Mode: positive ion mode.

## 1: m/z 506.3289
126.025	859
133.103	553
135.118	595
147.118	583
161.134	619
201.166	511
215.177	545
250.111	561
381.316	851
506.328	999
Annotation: Ion C29H48NO4S+, likely [M+H-2H2O]+ of C29H51NO6S; structure open. Eluted at 301 s.
Annotated peaks: 133.103 C7H17S+ | 135.118 C10H15+ | 147.118 C11H15+ | 161.134 C12H17+ | 215.177 C16H23+ | 250.111 C10H20NO4S+
Structure candidates for C29H51NO6S [M+H-2H2O]+, most likely first: 0.48 3alpha,7alpha-dihydroxy-5beta-cholestan-26-oyl taurine, CC(CCCC(C)C1CCC2C3C(O)CC4CC(O)CCC4(C)C3CCC12C)C(=O)NCCS(=O)(=O)O | 0.52 none of these

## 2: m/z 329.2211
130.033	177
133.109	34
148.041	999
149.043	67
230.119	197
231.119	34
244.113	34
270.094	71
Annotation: Best ion formula, uncertain: C20H29N2O2+. Eluted at 301 s.
Annotated peaks: 148.041 C8H6NO2+ | 230.119 C14H16NO2+ loss of C6H13N
Structure candidates for C20H28N2O2 [M+H]+, most likely first: 0.15 2-N,2-N-dicyclohexylbenzene-1,2-dicarboxamide, NC(=O)c1ccccc1C(=O)N(C1CCCCC1)C1CCCCC1 | 0.85 none of these

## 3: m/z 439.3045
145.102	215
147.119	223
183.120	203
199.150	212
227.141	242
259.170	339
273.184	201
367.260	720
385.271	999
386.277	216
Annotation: Losses from the precursor: 3 H2O to 385.271. Formula: undetermined. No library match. Eluted at 302 s.

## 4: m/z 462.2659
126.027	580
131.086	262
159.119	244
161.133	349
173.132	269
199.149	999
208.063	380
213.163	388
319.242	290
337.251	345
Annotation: Best ion formula, uncertain: C26H40NO4S+. Eluted at 308 s.
Annotated peaks: 131.086 C10H11+ | 159.119 C9H19S+ | 161.133 C12H17+ | 173.132 C13H17+ | 199.149 C15H19+ | 208.063 C7H14NO4S+ | 213.163 C16H21+ | 319.242 C24H31+ | 337.251 C24H33O+

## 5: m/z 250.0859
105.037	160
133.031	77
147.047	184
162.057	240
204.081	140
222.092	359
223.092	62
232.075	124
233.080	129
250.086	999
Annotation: Losses from the precursor: H2O to 232.075, CO to 222.092, CH2O2 to 204.081. Candidate ion formulas, none certain: C8H16N3O4S+ (score 0.34, explains 86%). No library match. Eluted at 311 s.

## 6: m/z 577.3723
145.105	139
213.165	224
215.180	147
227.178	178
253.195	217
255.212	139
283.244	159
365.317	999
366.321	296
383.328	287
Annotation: Best ion formula, uncertain: C33H53O8+. Class: Steroids and steroid derivatives. Eluted at 315 s.
Annotated peaks: 213.165 C16H21+ | 215.180 C16H23+ | 227.178 C17H23+ | 253.195 C19H25+ | 255.212 C19H27+ | 283.244 C21H31+ | 365.317 C27H41+ | 383.328 C27H43O+
Structure candidates for C33H52O8 [M+H]+, most likely first: 0.30 calcidiol 3-O-(beta-glucuronide), C=C1CCC(OC2OC(C(=O)O)C(O)C(O)C2O)CC1=CC=C1CCCC2(C)C1CCC2C(C)CCCC(C)(C)O | 0.03 1-Hydroxyvitamin D3 3-glucopyranoside, C=C1C(=CC=C2CCCC3(C)C2CCC3C(C)CCCC(C)C)CC(OC2OC(C(=O)O)C(O)C(O)C2O)CC1O | 0.67 none of these

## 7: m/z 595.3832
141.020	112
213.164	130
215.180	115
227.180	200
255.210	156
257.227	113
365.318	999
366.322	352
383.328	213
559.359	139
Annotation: Best ion formula, uncertain: C33H55O9+. Eluted at 316 s.
Annotated peaks: 141.020 C6H5O4+ | 213.164 C16H21+ | 215.180 C16H23+ | 227.180 C17H23+ | 255.210 C19H27+ | 257.227 C19H29+ | 365.318 C27H41+ | 383.328 C27H43O+ | 559.359 C33H51O7+ loss of 2 H2O
Structure candidates for C33H56O10 [M+H-H2O]+, most likely first: 0.30 cholestane-3,7,12,25-tetrol-3-glucuronide, CC(CCCC(C)(C)O)C1CCC2C3C(O)CC4CC(OC5OC(C(=O)O)C(O)C(O)C5O)CCC4(C)C3CC(O)C12C | 0.04 CC(C)CC(CC(C)C1CCC2C3C(O)CC4CC(O)CCC4(C)C3CC(O)C12C)OC1OC(C(=O)O)C(O)C(O)C1O | 0.66 none of these

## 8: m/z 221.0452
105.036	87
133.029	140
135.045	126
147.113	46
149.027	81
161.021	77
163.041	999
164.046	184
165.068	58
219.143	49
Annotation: Ion C11H9O5+, likely [M+H]+ of C11H8O5; structure open. Eluted at 326 s.
Annotated peaks: 133.029 C8H5O2+ loss of C3H4O3 | 135.045 C8H7O2+ loss of C3H2O3 | 163.041 C9H7O3+ loss of C2H2O2

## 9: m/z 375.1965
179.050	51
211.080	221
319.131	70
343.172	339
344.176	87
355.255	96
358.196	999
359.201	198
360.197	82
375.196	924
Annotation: Best ion formula, uncertain: C22H31O3S+. Eluted at 329 s.
Annotated peaks: 179.050 C13H7O+ | 211.080 C11H15O2S+ | 343.172 C21H27O2S+ loss of CH4O | 375.196 precursor
Structure candidates for C22H30O3S [M+H]+, most likely first: 0.24 Cc1cc(S(=O)c2cc(C)c(O)c(C(C)(C)C)c2)cc(C(C)(C)C)c1O | 0.23 Cc1cc(O)c(C(C)(C)C)cc1S(=O)c1cc(C(C)(C)C)c(O)cc1C | 0.04 Cc1cc(O)cc(C(C)(C)C)c1S(=O)c1c(C)cc(O)cc1C(C)(C)C | 0.49 none of these

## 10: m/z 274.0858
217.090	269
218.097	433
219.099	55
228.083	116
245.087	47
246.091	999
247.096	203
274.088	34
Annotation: Ion C18H12NO2+, likely [M+H]+ of C18H11NO2; structure open. Eluted at 332 s.
Annotated peaks: 218.097 C16H12N+ loss of C2O2 | 228.083 C17H10N+ loss of CH2O2 | 246.091 C17H12NO+ loss of CO | 274.088 precursor

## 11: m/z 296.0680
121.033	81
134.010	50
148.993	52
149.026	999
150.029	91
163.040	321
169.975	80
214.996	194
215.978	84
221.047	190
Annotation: Ion C18H11NNaO2+, likely [M+Na]+ of C18H11NO2; structure open. Another ion of the same compound would help confirm this. Eluted at 333 s.

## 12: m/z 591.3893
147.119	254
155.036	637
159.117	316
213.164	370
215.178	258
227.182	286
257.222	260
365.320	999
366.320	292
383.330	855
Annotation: Best ion formula, uncertain: C34H55O8+. Eluted at 341 s.
Annotated peaks: 159.117 C12H15+ | 213.164 C16H21+ | 215.178 C16H23+ | 227.182 C17H23+ | 365.320 C27H41+ | 383.330 C27H43O+

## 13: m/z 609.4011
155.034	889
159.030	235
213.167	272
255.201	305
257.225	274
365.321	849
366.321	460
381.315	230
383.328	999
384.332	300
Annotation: Best ion formula, uncertain: C34H57O9+. Eluted at 341 s.
Annotated peaks: 155.034 C7H7O4+ | 159.030 C6H7O5+ | 257.225 C19H29+ | 365.321 C27H41+ | 381.315 C27H41O+ | 383.328 C27H43O+

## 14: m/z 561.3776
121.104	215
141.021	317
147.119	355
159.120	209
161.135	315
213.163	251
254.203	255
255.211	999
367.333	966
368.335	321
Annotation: Best ion formula, uncertain: C33H53O7+. Another ion of the same compound would help confirm this. Eluted at 344 s.
Annotated peaks: 213.163 C16H21+ | 255.211 C19H27+ | 367.333 C27H43+

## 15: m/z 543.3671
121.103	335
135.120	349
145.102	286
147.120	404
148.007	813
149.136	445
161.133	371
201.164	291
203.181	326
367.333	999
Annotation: Best ion formula, uncertain: C33H51O6+. Eluted at 344 s.
Annotated peaks: 145.102 C11H13+ | 161.133 C12H17+ | 201.164 C15H21+ | 203.181 C15H23+ | 367.333 C27H43+

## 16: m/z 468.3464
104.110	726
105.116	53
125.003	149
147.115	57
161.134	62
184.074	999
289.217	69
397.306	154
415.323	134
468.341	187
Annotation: Best ion formula, uncertain: C23H51NO6P+. Class: Glycerophospholipids. Eluted at 347 s.
Annotated peaks: 147.115 C11H15+ | 161.134 C12H17+ | 397.306 C20H46O5P+ loss of C3H5NO | 468.341 precursor

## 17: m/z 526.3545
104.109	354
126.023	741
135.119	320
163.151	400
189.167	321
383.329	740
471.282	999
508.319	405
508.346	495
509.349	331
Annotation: Losses from the precursor: H2O to 508.346. Formula: undetermined. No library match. Eluted at 371 s.

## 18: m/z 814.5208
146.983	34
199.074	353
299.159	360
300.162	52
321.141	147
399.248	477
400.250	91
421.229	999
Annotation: Likely Tri(butoxyethyl)phosphate, CCCCOCCOP(=O)(OCCOCCCC)OCCOCCCC (C18H39O7P, [2M+NH4]+). Another ion of the same compound would help confirm this. Eluted at 372 s.

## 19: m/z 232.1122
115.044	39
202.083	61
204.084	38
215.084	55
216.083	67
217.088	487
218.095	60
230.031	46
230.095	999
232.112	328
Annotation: Composition C17H14N+; not identified further. Eluted at 372 s.

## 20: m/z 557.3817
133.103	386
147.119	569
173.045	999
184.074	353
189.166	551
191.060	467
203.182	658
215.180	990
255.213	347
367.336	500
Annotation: Formula: undetermined. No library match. Eluted at 374 s.

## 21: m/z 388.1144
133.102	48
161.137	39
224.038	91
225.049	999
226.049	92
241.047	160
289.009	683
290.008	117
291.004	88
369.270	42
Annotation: Best ion formula, uncertain: C19H22N3O2S2+. Class: Azoles. Eluted at 379 s.
Annotated peaks: 133.102 C10H13+ | 225.049 C13H9N2S+ | 241.047 C10H13N2OS2+ | 289.009 C13H9N2O2S2+ loss of C6H13N | 290.008 C12H8N3O2S2+ loss of C7H14

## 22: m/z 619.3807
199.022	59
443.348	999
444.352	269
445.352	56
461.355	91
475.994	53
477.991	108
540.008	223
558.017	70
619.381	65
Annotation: Best ion formula, uncertain: C33H56NaO9+. Eluted at 396 s.
Annotated peaks: 443.348 C27H48NaO3+ | 461.355 C27H50NaO4+ | 619.381 precursor

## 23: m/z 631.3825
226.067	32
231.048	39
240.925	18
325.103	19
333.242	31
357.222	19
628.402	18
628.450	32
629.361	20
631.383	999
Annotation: Ion C34H56NaO9+, likely [M+Na]+ of C34H56O9; structure open. This scan alone may not settle the call. Eluted at 409 s.
Annotated peaks: 357.222 C17H34NaO6+ | 631.383 precursor

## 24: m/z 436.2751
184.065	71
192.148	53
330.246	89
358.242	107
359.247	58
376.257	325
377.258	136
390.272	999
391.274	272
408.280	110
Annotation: Losses from the precursor: CO to 408.280, CH2O2 to 390.272, C2H4O2 to 376.257. Formula: undetermined. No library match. Eluted at 413 s.

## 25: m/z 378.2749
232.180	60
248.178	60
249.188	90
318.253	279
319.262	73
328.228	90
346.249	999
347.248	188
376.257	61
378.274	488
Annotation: Losses from the precursor: CH4O to 346.249, C2H4O2 to 318.253. Candidate ion formulas, none certain: C21H36N3O3+ (score 0.42, explains 82%). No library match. Eluted at 425 s.

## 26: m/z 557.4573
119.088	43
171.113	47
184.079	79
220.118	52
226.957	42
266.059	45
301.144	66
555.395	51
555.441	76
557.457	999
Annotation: Best ion formula, uncertain: C36H61O4+. This scan alone may not settle the call. Eluted at 426 s.

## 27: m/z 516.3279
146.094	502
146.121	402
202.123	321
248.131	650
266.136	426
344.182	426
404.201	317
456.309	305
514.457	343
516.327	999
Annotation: Ion C28H47NNaO6+, likely [M+Na]+ of C28H47NO6; structure open. This scan alone may not settle the call. Eluted at 457 s.
Annotated peaks: 146.094 C8H13NNa+ | 202.123 C13H16NO+ | 248.131 C14H18NO3+ | 344.182 C18H27NNaO4+ | 404.201 C20H31NNaO6+ | 456.309 C26H43NNaO4+ loss of C2H4O2 | 516.327 precursor

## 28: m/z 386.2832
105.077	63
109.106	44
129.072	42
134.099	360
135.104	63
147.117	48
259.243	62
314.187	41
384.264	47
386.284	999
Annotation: Composition C28H36N+; not identified further. This scan alone may not settle the call. Eluted at 487 s.

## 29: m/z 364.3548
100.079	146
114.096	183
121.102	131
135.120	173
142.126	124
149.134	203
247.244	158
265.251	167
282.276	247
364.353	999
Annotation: Best ion formula, uncertain: C24H46NO+. This scan alone may not settle the call. Eluted at 491 s.

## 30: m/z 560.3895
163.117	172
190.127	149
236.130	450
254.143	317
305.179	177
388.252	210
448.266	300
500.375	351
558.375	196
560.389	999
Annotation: Best ion formula, uncertain: C31H55NNaO6+. This scan alone may not settle the call. Eluted at 492 s.

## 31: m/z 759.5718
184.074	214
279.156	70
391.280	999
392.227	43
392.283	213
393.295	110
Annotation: Best ion formula, uncertain: C44H80NaO8+. Eluted at 493 s.
Annotated peaks: 393.295 C22H42NaO4+

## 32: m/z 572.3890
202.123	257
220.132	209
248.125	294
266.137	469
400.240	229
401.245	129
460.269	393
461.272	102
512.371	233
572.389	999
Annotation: Losses from the precursor: C2H4O2 to 512.371. Formula: undetermined. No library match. Eluted at 499 s.

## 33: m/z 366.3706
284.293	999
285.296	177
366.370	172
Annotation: [M+H]+ of C24H47NO; probably N-cyclohexyloctadecanamide, CCCCCCCCCCCCCCCCCC(=O)NC1CCCCC1 or a near isomer. Eluted at 514 s.
Annotated peaks: 284.293 C18H38NO+ loss of C6H10 | 366.370 precursor
Structure candidates for C24H47NO [M+H]+, most likely first: 0.78 N-cyclohexyloctadecanamide, CCCCCCCCCCCCCCCCCC(=O)NC1CCCCC1 | 0.22 none of these

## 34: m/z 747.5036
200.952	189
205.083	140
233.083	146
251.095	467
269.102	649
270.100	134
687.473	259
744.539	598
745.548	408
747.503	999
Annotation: Best ion formula, uncertain: C43H71O10+. This scan alone may not settle the call. Much of the strong signal is not assigned to this ion. Eluted at 547 s.

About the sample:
Source given for the study: animalia
Instrument: maXis
Preparation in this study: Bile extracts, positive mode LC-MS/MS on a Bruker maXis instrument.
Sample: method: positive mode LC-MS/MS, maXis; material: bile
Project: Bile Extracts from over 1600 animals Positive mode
